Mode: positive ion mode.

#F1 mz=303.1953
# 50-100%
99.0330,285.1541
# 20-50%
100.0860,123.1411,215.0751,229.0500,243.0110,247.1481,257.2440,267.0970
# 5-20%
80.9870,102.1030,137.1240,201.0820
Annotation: Best ion formula, uncertain: C19H27O3+. It comes off at 824 s.

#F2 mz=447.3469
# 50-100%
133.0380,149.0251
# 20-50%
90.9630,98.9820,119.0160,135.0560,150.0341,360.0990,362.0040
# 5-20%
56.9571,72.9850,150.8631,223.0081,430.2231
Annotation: Best ion formula, uncertain: C28H47O4+. Some main peaks are unassigned, so the spectrum may be mixed. It comes off at 821 s.

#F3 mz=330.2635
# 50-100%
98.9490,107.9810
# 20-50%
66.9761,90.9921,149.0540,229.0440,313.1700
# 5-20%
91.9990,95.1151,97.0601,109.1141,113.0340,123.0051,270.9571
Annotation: Best ion formula, uncertain: C18H36NO4+. Some main peaks are unassigned, so the spectrum may be mixed. It comes off at 820 s.

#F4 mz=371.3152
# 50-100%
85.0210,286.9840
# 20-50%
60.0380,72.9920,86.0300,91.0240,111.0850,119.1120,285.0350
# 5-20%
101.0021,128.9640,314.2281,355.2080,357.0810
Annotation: Best ion formula, uncertain: C22H43O4+. A better scan would help confirm this. Some main peaks are unassigned, so the spectrum may be mixed. It comes off at 820 s.

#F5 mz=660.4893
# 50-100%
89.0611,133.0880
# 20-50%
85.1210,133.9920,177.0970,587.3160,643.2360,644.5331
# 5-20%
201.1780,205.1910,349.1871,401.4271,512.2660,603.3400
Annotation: Best ion formula, uncertain: C32H70NO12+. Some main peaks are unassigned, so the spectrum may be mixed. It comes off at 820 s.

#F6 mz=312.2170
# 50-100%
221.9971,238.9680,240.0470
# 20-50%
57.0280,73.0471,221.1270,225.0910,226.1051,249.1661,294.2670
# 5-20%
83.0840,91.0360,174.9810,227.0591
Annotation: Best ion formula, uncertain: C17H30NO4+. Some main peaks are unassigned, so the spectrum may be mixed. It comes off at 822 s.

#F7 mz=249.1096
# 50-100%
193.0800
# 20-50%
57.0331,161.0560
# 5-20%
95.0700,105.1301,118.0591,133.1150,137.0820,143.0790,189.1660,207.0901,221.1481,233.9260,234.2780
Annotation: Best ion formula, uncertain: C12H18NaO4+. It comes off at 824 s.

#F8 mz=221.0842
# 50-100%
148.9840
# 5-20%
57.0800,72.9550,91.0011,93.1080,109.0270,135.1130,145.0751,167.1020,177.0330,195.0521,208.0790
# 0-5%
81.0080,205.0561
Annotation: No formula scored well. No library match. It comes off at 826 s.

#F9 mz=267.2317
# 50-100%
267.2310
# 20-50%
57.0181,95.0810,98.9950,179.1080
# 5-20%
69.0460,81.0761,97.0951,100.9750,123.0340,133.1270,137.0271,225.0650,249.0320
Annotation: Best ion formula, uncertain: C17H31O2+. Some main peaks are unassigned, so the spectrum may be mixed. It comes off at 821 s.

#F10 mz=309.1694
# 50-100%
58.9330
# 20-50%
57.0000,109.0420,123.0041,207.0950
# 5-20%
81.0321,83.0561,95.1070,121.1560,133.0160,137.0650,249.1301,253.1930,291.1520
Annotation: Best ion formula, uncertain: C17H25O5+. A better scan would help confirm this. Some main peaks are unassigned, so the spectrum may be mixed. It comes off at 819 s.

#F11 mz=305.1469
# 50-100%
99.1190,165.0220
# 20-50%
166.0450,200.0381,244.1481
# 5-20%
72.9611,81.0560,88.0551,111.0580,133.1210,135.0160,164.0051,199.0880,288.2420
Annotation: Best ion formula, uncertain: C14H22N2NaO4+. Another ion of the same compound would help confirm this. Some main peaks are unassigned, so the spectrum may be mixed. It comes off at 826 s.

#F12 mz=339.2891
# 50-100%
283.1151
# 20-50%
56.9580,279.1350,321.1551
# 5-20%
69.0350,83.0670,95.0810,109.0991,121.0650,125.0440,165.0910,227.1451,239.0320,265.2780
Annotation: No formula scored well. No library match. It comes off at 820 s.

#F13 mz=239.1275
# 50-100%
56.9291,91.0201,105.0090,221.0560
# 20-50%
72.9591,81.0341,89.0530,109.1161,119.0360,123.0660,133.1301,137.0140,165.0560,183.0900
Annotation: Best ion formula, uncertain: C13H19O4+. Another ion of the same compound would help confirm this. Some main peaks are unassigned, so the spectrum may be mixed. It comes off at 819 s.

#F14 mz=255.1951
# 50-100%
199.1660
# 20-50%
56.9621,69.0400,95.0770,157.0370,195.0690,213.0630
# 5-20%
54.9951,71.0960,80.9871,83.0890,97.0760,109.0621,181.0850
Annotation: Best ion formula, uncertain: C15H27O3+. A better scan would help confirm this. Some main peaks are unassigned, so the spectrum may be mixed. It comes off at 820 s.

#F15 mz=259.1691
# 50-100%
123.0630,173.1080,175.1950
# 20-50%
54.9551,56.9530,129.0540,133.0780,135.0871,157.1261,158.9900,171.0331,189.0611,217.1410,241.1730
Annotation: No formula scored well. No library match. It comes off at 818 s.

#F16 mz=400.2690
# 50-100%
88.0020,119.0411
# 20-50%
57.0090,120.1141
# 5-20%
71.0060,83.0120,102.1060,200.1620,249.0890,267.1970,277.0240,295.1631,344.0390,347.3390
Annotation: Best ion formula, uncertain: C21H38NO6+. Some main peaks are unassigned, so the spectrum may be mixed. It comes off at 818 s.

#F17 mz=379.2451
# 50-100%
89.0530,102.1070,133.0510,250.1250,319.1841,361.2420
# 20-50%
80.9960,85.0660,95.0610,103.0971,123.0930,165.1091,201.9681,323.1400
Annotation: No formula scored well. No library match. It comes off at 820 s.

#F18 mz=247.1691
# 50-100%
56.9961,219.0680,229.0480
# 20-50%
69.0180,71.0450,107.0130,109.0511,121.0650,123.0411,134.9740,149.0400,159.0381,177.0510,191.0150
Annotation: No formula scored well. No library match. It comes off at 822 s.

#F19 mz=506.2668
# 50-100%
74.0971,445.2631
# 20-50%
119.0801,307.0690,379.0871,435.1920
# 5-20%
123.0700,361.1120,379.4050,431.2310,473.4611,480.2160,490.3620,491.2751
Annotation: No formula scored well. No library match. It comes off at 824 s.

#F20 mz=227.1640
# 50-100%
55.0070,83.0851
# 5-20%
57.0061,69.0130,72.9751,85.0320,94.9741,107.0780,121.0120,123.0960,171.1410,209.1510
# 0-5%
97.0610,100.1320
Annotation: Best ion formula, uncertain: C13H23O3+. Some main peaks are unassigned, so the spectrum may be mixed. It comes off at 823 s.

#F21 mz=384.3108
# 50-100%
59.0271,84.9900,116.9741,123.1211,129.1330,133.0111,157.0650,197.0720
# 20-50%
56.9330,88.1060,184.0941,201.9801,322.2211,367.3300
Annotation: Best ion formula, uncertain: C22H42NO4+. It comes off at 823 s.

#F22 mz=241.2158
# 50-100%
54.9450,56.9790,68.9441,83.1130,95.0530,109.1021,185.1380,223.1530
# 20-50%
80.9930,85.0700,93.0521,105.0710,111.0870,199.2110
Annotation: No formula scored well. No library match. It comes off at 819 s.

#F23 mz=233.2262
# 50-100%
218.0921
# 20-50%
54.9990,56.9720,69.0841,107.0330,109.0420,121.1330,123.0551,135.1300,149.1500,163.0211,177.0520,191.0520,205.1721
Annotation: No formula scored well. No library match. It comes off at 824 s.

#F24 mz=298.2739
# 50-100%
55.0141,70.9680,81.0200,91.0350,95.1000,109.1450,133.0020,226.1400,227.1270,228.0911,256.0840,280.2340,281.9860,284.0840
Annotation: Best ion formula, uncertain: C18H36NO2+. Some main peaks are unassigned, so the spectrum may be mixed. It comes off at 825 s.

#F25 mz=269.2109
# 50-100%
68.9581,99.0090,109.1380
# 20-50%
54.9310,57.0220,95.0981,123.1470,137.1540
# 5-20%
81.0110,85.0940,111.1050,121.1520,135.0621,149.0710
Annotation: Ion formula C16H29O3+; adduct and structure open. A better scan would help confirm this. Some main peaks are unassigned, so the spectrum may be mixed. It comes off at 823 s.

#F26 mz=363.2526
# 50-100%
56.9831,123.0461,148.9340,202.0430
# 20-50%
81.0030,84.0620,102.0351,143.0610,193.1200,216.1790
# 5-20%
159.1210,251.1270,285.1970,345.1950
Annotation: Best ion formula, uncertain: C22H35O4+. Some main peaks are unassigned, so the spectrum may be mixed. It comes off at 820 s.

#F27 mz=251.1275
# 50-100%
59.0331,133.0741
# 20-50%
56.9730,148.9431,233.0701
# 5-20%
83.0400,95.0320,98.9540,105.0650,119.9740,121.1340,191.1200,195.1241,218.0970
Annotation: Ion formula C14H19O4+; adduct and structure open. A better scan would help confirm this. Some main peaks are unassigned, so the spectrum may be mixed. It comes off at 819 s.

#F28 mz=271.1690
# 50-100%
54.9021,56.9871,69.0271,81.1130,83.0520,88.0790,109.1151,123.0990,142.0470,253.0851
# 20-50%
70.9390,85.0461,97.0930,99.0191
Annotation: Neutral losses: C6H10O5 to 109.1151. No formula scored well. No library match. It comes off at 824 s.

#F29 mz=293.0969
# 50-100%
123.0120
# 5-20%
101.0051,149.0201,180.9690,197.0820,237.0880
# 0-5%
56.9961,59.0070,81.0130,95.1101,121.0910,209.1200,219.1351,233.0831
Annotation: Ion formula C19H14FO2+; adduct and structure open. A better scan would help confirm this. Some main peaks are unassigned, so the spectrum may be mixed. It comes off at 819 s.

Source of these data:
Organism or sample type: Homo sapiens
MS platform: Orbitrap Eclipse
This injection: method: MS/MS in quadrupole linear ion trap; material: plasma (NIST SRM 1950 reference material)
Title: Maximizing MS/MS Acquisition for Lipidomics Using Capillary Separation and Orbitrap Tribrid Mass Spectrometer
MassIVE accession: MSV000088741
